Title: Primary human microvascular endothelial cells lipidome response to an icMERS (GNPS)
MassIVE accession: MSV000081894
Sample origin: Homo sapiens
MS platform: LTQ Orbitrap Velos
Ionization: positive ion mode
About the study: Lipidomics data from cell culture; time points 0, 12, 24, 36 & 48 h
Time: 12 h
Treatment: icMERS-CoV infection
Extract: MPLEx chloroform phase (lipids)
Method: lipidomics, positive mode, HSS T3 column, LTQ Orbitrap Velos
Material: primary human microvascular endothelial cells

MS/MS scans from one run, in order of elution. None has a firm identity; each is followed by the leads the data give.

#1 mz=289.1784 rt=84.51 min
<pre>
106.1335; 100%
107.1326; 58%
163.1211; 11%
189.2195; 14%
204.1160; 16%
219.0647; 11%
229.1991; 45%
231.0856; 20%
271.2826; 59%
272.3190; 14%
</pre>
Ion formula probably C18H25O3+. This scan alone may not settle the call. Much of the strong signal is not assigned to this ion.

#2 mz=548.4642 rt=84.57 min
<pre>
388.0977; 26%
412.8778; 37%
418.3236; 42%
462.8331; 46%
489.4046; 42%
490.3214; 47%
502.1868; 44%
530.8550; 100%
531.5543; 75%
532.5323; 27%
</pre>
Ion formula C34H62NO4+; adduct and structure open. This scan alone may not settle the call. Much of the strong signal is not assigned to this ion.

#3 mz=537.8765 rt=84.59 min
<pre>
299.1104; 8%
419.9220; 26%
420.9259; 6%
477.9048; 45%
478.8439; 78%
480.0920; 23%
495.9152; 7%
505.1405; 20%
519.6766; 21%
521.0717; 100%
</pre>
Likely inorganic or metal-containing ion. This scan alone may not settle the call. Confidence 0.78.

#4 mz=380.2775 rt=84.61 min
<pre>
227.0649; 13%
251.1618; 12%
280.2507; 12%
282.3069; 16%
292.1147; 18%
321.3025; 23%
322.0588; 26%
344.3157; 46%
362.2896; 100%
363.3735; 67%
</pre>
Ion formula probably C22H38NO4+. Much of the strong signal is not assigned to this ion.

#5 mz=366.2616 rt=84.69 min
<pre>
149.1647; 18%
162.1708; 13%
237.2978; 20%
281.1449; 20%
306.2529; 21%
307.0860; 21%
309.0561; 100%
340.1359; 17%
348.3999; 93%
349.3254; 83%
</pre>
Ion formula probably C21H36NO4+. Much of the strong signal is not assigned to this ion.

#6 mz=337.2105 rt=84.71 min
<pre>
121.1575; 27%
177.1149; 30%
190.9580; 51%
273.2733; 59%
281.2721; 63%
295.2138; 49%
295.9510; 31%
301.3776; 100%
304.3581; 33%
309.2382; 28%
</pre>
Ion formula probably C18H29N2O4+. This scan alone may not settle the call. Much of the strong signal is not assigned to this ion.

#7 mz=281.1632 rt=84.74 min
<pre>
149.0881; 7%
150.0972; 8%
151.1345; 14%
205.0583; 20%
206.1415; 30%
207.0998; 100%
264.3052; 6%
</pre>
Ion formula probably C18H21N2O+. This scan alone may not settle the call. Much of the strong signal is not assigned to this ion.

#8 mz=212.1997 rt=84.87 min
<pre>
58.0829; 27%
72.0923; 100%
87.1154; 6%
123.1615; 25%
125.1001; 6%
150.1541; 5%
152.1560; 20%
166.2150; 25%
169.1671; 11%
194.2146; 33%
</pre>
Ion formula probably C13H26NO+.

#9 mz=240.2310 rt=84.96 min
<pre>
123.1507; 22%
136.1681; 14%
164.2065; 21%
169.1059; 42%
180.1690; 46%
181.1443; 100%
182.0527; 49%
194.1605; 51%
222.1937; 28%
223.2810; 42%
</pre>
Ion formula probably C15H30NO+. Much of the strong signal is not assigned to this ion.

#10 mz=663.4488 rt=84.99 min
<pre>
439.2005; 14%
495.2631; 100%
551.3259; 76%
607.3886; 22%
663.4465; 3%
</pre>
[M+H]+ of C42H63O4P; probably Tris(2,4-di-tert-butylphenyl)phosphate, CC(C)(C)c1ccc(OP(=O)(Oc2ccc(C(C)(C)C)cc2C(C)(C)C)Oc2ccc(C(C)(C)C)cc2C(C)(C)C)c(C(C)(C)C)c1 or a near isomer. Class: Organic phosphoric acids and derivatives. Confidence 0.75.
Peak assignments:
- 439.2005: C26H32O4P+
- 495.2631: C30H40O4P+
- 551.3259: C34H48O4P+
- 607.3886: C38H56O4P+
- 663.4465: precursor
Ranked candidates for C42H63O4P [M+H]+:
- Tris(2,4-di-tert-butylphenyl)phosphate, CC(C)(C)c1ccc(OP(=O)(Oc2ccc(C(C)(C)C)cc2C(C)(C)C)Oc2ccc(C(C)(C)C)cc2C(C)(C)C)c(C(C)(C)C)c1, p=0.43
- tris(3,5-ditert-butylphenyl) phosphate, CC(C)(C)c1cc(OP(=O)(Oc2cc(C(C)(C)C)cc(C(C)(C)C)c2)Oc2cc(C(C)(C)C)cc(C(C)(C)C)c2)cc(C(C)(C)C)c1, p=0.04
- other, p=0.53

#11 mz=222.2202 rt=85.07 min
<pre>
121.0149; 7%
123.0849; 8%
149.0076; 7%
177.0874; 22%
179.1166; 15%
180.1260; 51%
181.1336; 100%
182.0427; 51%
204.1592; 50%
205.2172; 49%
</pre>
Ion formula probably C15H28N+. This ion alone may not settle the call. Much of the strong signal is not assigned to this ion.

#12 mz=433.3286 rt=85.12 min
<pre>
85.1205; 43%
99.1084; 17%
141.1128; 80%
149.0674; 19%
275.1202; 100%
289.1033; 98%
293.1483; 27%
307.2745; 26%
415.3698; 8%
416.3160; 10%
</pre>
Ion formula probably C27H45O4+. This scan alone may not settle the call. Much of the strong signal is not assigned to this ion.

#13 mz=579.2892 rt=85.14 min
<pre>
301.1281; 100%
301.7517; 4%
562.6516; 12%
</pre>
Ion formula probably C32H44NaO8+. This scan alone may not settle the call.

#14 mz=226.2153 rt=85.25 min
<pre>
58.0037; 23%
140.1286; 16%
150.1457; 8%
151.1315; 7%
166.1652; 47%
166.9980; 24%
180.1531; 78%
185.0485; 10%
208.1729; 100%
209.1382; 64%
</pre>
Ion formula probably C14H28NO+. This ion alone may not settle the call. Much of the strong signal is not assigned to this ion.

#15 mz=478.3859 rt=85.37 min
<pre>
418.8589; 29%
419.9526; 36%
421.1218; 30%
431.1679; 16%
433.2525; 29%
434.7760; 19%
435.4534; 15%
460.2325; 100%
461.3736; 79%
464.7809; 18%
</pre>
Ion formula probably C29H52NO4+. Much of the strong signal is not assigned to this ion.

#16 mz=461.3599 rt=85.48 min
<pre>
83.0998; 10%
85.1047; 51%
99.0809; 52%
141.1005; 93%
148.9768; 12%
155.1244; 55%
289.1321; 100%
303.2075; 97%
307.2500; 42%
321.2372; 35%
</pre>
Ion formula probably C29H49O4+. This ion alone may not settle the call. Much of the strong signal is not assigned to this ion.

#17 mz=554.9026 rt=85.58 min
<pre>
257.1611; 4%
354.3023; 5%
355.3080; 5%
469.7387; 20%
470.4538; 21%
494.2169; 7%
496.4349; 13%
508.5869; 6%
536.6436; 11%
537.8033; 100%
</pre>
Likely inorganic or metal-containing ion. This scan alone may not settle the call. Confidence 0.78.

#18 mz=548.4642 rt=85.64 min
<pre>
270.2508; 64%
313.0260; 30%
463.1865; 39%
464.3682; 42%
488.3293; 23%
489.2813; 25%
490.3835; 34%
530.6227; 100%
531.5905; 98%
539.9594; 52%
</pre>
Ion formula probably C34H62NO4+. This scan alone may not settle the call. Much of the strong signal is not assigned to this ion.

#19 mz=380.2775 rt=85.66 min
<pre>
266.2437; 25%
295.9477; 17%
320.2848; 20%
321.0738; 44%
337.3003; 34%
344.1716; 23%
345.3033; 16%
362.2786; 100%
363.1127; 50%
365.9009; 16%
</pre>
Ion formula probably C22H38NO4+.

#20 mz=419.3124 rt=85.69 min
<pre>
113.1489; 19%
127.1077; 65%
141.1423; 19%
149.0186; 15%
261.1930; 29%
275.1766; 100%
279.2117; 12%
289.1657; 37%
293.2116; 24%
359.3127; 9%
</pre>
Ion formula probably C26H43O4+. Much of the strong signal is not assigned to this ion.

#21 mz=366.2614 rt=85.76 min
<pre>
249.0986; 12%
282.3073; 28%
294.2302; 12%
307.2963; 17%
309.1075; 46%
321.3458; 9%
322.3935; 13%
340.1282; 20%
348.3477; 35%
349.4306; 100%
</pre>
Ion formula probably C21H36NO4+. Much of the strong signal is not assigned to this ion.

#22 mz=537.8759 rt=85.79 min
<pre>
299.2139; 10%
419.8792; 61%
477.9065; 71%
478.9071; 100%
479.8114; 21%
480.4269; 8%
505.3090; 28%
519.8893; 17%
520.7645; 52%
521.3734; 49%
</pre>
Likely inorganic or metal-containing ion. This scan alone may not settle the call. Confidence 0.78.

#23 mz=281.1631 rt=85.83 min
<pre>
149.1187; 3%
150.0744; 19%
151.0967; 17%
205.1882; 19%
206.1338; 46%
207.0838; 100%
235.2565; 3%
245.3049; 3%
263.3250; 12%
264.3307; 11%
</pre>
Ion formula probably C18H21N2O+. This scan alone may not settle the call. Much of the strong signal is not assigned to this ion.

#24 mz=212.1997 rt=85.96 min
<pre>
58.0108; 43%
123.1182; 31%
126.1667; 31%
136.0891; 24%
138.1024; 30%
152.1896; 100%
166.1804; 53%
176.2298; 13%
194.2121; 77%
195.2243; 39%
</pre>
Ion formula probably C13H26NO+. This scan alone may not settle the call. Much of the strong signal is not assigned to this ion.

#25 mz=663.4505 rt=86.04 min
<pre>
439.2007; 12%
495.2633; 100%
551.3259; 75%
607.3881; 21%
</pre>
[M+H]+ of C42H63O4P; probably Tris(2,4-di-tert-butylphenyl)phosphate, CC(C)(C)c1ccc(OP(=O)(Oc2ccc(C(C)(C)C)cc2C(C)(C)C)Oc2ccc(C(C)(C)C)cc2C(C)(C)C)c(C(C)(C)C)c1 or a near isomer. Class: Organic phosphoric acids and derivatives. Confidence 0.75.
Peak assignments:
- 439.2007: C26H32O4P+
- 495.2633: C30H40O4P+
- 551.3259: C34H48O4P+
- 607.3881: C38H56O4P+
Ranked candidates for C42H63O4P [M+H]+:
- Tris(2,4-di-tert-butylphenyl)phosphate, CC(C)(C)c1ccc(OP(=O)(Oc2ccc(C(C)(C)C)cc2C(C)(C)C)Oc2ccc(C(C)(C)C)cc2C(C)(C)C)c(C(C)(C)C)c1, p=0.43
- tris(3,5-ditert-butylphenyl) phosphate, CC(C)(C)c1cc(OP(=O)(Oc2cc(C(C)(C)C)cc(C(C)(C)C)c2)Oc2cc(C(C)(C)C)cc(C(C)(C)C)c2)cc(C(C)(C)C)c1, p=0.04
- other, p=0.53

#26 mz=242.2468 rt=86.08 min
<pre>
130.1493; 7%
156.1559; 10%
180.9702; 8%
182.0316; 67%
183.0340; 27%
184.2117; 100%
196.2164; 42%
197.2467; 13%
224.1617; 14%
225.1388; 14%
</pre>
Ion formula probably C15H32NO+. This scan alone may not settle the call. Much of the strong signal is not assigned to this ion.

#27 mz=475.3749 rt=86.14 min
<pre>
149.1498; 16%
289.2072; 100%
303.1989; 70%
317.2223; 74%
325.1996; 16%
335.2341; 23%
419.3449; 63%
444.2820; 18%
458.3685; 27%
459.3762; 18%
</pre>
Ion formula probably C30H51O4+. This scan alone may not settle the call. Much of the strong signal is not assigned to this ion.

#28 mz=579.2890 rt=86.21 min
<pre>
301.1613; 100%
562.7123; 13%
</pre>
Ion formula probably C32H44NaO8+. This scan alone may not settle the call. Confidence 0.73.
Peak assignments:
- 301.1613: C13H26NaO6+
Ranked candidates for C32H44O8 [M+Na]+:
- Cucurbitacin E, CC(=O)OC(C)(C)C=CC(=O)C(C)(O)C1C(O)CC2(C)C3CC=C4C(C=C(O)C(=O)C4(C)C)C3(C)C(=O)CC12C, p=0.13
- other, p=0.87

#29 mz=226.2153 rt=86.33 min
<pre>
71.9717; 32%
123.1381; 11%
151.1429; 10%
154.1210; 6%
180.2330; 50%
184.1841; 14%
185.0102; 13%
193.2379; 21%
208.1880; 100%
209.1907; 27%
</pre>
Ion formula probably C14H28NO+. This ion alone may not settle the call. Much of the strong signal is not assigned to this ion.

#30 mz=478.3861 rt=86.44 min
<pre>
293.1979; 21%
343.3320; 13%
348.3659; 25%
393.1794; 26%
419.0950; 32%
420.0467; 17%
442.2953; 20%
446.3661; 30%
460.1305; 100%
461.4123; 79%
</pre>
Ion formula C29H52NO4+; adduct and structure open. This scan alone may not settle the call.

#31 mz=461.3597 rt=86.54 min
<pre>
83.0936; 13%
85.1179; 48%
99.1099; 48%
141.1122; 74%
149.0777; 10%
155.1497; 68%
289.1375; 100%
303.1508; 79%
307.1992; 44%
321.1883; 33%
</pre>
Ion formula probably C29H49O4+. This ion alone may not settle the call. Much of the strong signal is not assigned to this ion.

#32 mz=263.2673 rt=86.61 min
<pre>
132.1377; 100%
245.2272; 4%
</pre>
Ion formula probably C14H35N2O2+. Confidence 0.74.
Peak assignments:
- 132.1377: C7H18NO+

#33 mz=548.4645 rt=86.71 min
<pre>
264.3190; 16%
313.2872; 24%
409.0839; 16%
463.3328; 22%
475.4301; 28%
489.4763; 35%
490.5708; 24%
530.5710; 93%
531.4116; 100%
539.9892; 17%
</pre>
Ion formula probably C34H62NO4+. This scan alone may not settle the call. Much of the strong signal is not assigned to this ion.

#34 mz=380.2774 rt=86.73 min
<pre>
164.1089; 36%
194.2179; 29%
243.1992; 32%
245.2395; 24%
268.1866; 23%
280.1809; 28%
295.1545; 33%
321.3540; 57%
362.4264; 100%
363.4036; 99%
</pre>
Ion formula probably C22H38NO4+. Much of the strong signal is not assigned to this ion.
